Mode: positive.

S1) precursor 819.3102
'95.086','4' (C7H11+)
'213.055','7' (C13H9O3+)
'214.059','4'
'225.053','19'
'226.060','7'
'253.049','12' (C15H9O4+)
'270.077','44' (C15H12NO4+)
'271.080','17'
'282.078','14' (C16H12NO4+)
'364.154','100' (C22H22NO4+)
'365.158','17'
'366.164','6'
'411.162','4'
'432.145','5' (C25H22NO6+)
'454.117','7' (C23H20NO9+)
Assignment: [2M+H]+ of C23H23NO6; a weak lead is O=C(COc1ccc2c(c1)oc(=O)c1ccccc12)NCC1CCC(C(=O)O)CC1 or something close to it. This ion alone may not settle the call. (p = 0.54). It comes off at 4.8 min.

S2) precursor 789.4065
'129.985','23'
'144.076','28'
'185.115','29' (C6H13N6O+)
'256.089','20' (C17H10N3+)
'282.156','38' (C12H20N5O3+)
'303.130','20'
'310.158','75'
'311.159','42'
'312.147','28'
'327.141','22'
'392.325','26'
'393.016','30'
'393.047','24'
'417.182','27'
'424.185','24'
'433.164','43'
'437.195','100'
'437.850','21'
'438.193','30'
'438.250','26'
'558.993','21'
'570.979','23'
Assignment: Tentative composition C44H53N8O6+. This ion alone may not settle the call. (p = 0.59). It comes off at 5.2 min.

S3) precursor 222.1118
'101.038','22' (C8H5+)
'103.056','79' (C8H7+)
'105.069','49' (C8H9+)
'107.018','19'
'119.047','78'
'121.066','72' (C8H9O+)
'131.044','31'
'132.054','29'
'133.068','32'
'134.073','33'
'135.043','89'
'135.060','23'
'144.081','20' (C10H10N+ (C2H6O3 lost))
'148.955','19'
'149.059','20' (C9H9O2+ (C3H7NO lost))
'149.084','19'
'150.068','90'
'151.068','31'
'165.091','100' (C10H13O2+ (C2H3NO lost))
'166.095','21'
'166.976','21'
'188.076','26'
Assignment: Tentatively N-methylcorydaldine, COc1cc2c(cc1OC)C(=O)N(C)CC2 (C12H15NO3, [M+H]+). Class: Isoquinolines and derivatives. (p = 0.52). It comes off at 3.6 min.
Structure candidates for C12H15NO3 [M+H]+, most likely first: 0.52 N-methylcorydaldine, COc1cc2c(cc1OC)C(=O)N(C)CC2; 0.48 none of these

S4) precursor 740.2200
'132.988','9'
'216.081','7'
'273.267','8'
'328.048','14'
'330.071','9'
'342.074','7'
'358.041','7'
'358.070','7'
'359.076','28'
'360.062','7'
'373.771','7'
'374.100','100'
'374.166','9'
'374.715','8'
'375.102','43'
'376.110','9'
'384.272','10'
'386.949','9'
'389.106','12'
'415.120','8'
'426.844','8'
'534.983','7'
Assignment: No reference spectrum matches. Tentative formulas, best first: C36H38NO16+ 0.15. It comes off at 4.2 min.

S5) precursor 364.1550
'102.047','22'
'139.054','28' (C11H7+)
'153.069','27' (C12H9+)
'157.031','47'
'167.049','25' (C12H7O+)
'168.054','24'
'169.065','39' (C12H9O+)
'171.051','23'
'185.096','21' (C13H13O+)
'186.053','21' (C11H8NO2+)
'195.043','38' (C13H7O2+)
'197.064','33'
'198.064','24'
'202.758','26'
'212.046','45'
'213.055','53' (C13H9O3+)
'225.056','100' (C14H9O3+)
'226.055','22'
'229.053','21'
'277.081','27'
'306.117','23'
'308.088','22'
Assignment: Tentative composition C22H22NO4+. (p = 0.59). It comes off at 4.8 min.

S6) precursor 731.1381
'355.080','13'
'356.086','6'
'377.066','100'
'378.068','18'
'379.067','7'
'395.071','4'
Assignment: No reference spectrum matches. Tentative formulas, best first: C33H31O19+ 0.17. It comes off at 5.2 min.

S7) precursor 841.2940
'199.113','8' (C14H15O+)
'212.054','7'
'243.081','11'
'301.724','7'
'332.908','7'
'340.376','10'
'364.153','14'
'364.180','8'
'377.143','9'
'418.921','7'
'432.143','100'
'433.146','29'
'434.151','12'
'436.168','8'
'448.090','11'
'488.222','8'
'539.112','8'
'559.049','8'
'600.038','8'
'615.766','9'
'655.844','7'
'695.543','8'
Assignment: Tentatively O=C(COc1ccc2c(c1)oc(=O)c1ccccc12)NCC1CCC(C(=O)O)CC1 (C23H23NO6, [2M+Na]+). Class: Coumarins and derivatives. This ion alone may not settle the call. (p = 0.53). It comes off at 4.8 min.

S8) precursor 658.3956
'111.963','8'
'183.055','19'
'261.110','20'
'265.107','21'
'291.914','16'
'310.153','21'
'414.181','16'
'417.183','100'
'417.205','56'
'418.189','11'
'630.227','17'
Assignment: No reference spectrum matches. Tentative formulas, best first: C37H56NO9+ 0.12. It comes off at 5.2 min.

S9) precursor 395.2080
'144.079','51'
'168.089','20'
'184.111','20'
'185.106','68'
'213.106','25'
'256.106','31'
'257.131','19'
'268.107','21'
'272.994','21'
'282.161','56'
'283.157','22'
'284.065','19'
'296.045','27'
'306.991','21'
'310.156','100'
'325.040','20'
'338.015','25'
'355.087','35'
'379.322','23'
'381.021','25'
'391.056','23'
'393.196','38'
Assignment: [M+H]+ of C22H26N4O3; a weak lead is CC(C)C(C(=O)NC1CC1)N1C(=O)N2CCc3c([nH]c4ccccc34)C2(C)C1=O or something close to it. It comes off at 5.3 min.

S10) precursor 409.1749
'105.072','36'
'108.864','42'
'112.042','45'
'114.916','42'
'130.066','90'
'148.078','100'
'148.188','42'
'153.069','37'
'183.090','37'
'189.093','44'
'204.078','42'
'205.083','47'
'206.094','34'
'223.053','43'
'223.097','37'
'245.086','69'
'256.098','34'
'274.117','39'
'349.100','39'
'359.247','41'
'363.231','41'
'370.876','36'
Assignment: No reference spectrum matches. Formula: undetermined. Mass differences fit C8H13NO5 to 206.094. It comes off at 5.0 min.

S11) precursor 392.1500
'96.907','34'
'113.034','28'
'139.054','47' (C11H7+)
'140.110','28'
'152.056','28' (C4H10NO5+)
'153.074','30' (C5H13O5+)
'158.066','29'
'167.050','79' (C12H7O+)
'168.059','50'
'169.066','35' (C12H9O+)
'180.103','48' (C10H14NO2+)
'195.052','27'
'197.063','100'
'198.063','29'
'212.046','42'
'213.056','93' (C13H9O3+)
'225.052','90'
'253.054','40'
'262.005','35'
'269.978','41'
'270.079','82' (C15H12NO4+)
'307.139','30'
Assignment: Composition C23H22NO5+; not identified further. (p = 0.91). It comes off at 4.7 min.
Structure candidates for C23H23NO6 [M+H-H2O]+, most likely first: 0.30 O=C(COc1ccc2c(c1)oc(=O)c1ccccc12)NCC1CCC(C(=O)O)CC1; 0.70 none of these

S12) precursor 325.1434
'179.038','24'
'204.870','25'
'205.068','24' (C15H9O+)
'207.082','47' (C15H11O+)
'208.086','27'
'220.091','39'
'221.061','24' (C15H9O2+)
'223.112','29' (C16H15O+)
'224.089','24'
'235.074','28' (C16H11O2+ (C4H10O2 lost))
'236.080','29'
'249.082','23'
'251.109','50' (C17H15O2+ (C3H6O2 lost))
'252.132','24'
'267.098','29'
'279.102','78' (C18H15O3+ (C2H6O lost))
'280.113','28'
'294.125','100'
'295.097','73' (C18H15O4+ (C2H6 lost))
'296.093','24'
'297.103','24'
'310.129','40'
Assignment: C20H21O4+; most likely C20H20O4 as [M+H]+. No structure assigned. (p = 0.78). It comes off at 3.8 min.

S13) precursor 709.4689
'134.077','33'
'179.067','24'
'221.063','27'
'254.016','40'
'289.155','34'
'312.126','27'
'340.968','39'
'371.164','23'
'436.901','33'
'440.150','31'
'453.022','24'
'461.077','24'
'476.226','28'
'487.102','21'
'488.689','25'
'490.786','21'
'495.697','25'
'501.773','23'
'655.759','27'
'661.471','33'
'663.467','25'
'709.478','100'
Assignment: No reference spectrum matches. Formula: undetermined. Mass differences fit CH2O2 to 663.467, CH4S to 661.471. It comes off at 5.8 min.

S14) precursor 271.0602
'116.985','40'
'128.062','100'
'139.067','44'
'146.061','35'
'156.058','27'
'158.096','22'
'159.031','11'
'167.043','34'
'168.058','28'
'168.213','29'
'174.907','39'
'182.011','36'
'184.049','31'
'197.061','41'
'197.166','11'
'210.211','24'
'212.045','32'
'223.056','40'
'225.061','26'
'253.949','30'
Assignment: Tentative composition C15H11O5+. Much of the strong signal is not assigned to this ion. It comes off at 4.6 min.

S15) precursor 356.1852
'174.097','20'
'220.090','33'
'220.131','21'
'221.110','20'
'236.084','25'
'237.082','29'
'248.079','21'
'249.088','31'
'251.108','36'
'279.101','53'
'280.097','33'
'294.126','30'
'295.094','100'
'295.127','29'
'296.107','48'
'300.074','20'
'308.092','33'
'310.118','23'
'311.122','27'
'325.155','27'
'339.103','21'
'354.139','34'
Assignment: Composition C21H26NO4+; not identified further. Much of the strong signal is not assigned to this ion. It comes off at 3.7 min.

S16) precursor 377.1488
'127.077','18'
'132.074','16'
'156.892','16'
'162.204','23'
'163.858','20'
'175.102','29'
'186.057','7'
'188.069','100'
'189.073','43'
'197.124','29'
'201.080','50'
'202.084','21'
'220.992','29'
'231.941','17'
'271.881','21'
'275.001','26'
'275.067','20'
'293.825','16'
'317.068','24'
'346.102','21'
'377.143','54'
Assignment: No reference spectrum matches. Tentative formulas, best first: C20H20F3N2O2+ 0.17. It comes off at 3.2 min.

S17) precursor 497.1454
'110.126','12'
'114.101','11'
'129.011','11'
'132.106','12'
'173.075','12'
'220.028','10'
'238.080','12'
'239.088','8' (C19H11+)
'242.883','9'
'260.070','100'
'261.067','27'
'262.073','10'
'275.149','13'
'285.926','9'
'290.044','10'
'295.051','12'
'339.191','9'
'365.115','13'
'366.923','11'
'392.841','10'
'421.185','9'
'432.013','9'
Assignment: Tentatively Viridicatin, Oc1nc2ccccc2c(-c2ccccc2)c1O (C15H11NO2, [2M+Na]+). Class: Quinolines and derivatives. This ion alone may not settle the call. (p = 0.60). It comes off at 4.1 min.

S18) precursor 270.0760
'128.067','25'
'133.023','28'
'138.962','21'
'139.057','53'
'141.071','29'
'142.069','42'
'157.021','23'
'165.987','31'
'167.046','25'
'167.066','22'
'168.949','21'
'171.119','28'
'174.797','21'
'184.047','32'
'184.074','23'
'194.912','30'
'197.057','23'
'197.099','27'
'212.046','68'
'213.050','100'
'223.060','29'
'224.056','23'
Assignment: Tentative composition C15H12NO4+. Much of the strong signal is not assigned to this ion. It comes off at 4.3 min.

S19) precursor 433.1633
'143.976','41'
'178.064','41'
'211.084','36'
'213.102','100'
'221.057','40' (C10H14KO3+)
'226.089','86' (C14H12NO2+)
'229.068','36'
'235.092','43'
'239.070','40'
'240.080','57'
'241.084','44'
'251.063','42'
'252.104','36' (C16H14NO2+)
'277.059','36' (C16H9N2O3+)
'310.147','36' (C19H20NO3+)
'317.139','94'
'337.127','41' (C18H17N4O3+ (C4H9K lost))
'374.107','41'
'408.308','54'
'414.173','61'
'414.673','36'
'416.172','39'
Assignment: [M+K]+ of C22H26N4O3; a weak lead is CC(C)C(C(=O)NC1CC1)N1C(=O)N2CCc3c([nH]c4ccccc34)C2(C)C1=O or something close to it. This ion alone may not settle the call. (p = 0.51). It comes off at 5.2 min.

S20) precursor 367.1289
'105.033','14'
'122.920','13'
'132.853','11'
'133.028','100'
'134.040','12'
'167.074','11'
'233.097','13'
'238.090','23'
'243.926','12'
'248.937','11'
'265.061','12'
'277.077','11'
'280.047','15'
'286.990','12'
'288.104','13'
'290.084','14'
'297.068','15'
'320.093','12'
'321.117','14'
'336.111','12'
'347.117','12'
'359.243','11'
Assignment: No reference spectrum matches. Tentative formulas, best first: C20H19N2O5+ 0.26. Mass differences fit C5H7NO3 to 238.090. It comes off at 4.4 min.

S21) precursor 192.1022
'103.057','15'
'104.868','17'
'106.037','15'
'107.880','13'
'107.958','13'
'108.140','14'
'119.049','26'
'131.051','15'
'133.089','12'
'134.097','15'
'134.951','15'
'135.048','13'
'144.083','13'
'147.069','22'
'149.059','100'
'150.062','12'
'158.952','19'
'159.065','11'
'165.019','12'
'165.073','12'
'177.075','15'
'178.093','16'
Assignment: Tentative composition C11H14NO2+. Much of the strong signal is not assigned to this ion. It comes off at 1.8 min.

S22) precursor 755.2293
'220.888','10'
'238.092','10' (C8H16NO7+)
'259.874','10'
'260.070','16'
'282.065','8'
'314.673','7'
'370.198','8'
'373.887','8'
'383.041','7'
'387.353','7'
'389.111','100'
'389.174','13'
'390.115','33'
'391.114','14'
'391.387','8'
'394.172','7'
'405.073','9'
'407.123','8'
'465.811','7'
'539.099','8'
'541.472','7'
'646.687','8'
Assignment: Likely COc1cccc(NC(=O)C2CCC(=O)N2C2OC(=O)c3ccccc32)c1 or a close isomer (C20H18N2O5, [2M+Na]+). Class: Carboxylic acids and derivatives. This ion alone may not settle the call. (p = 0.75). It comes off at 4.2 min.

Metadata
Instrument: maXis
This injection: material: natural product library compound MLS001139239; run type: standard; method: Bruker maXis qTOF, positive ESI, C18 reversed phase LC-MS/MS
Title: NIH Natural Products Library
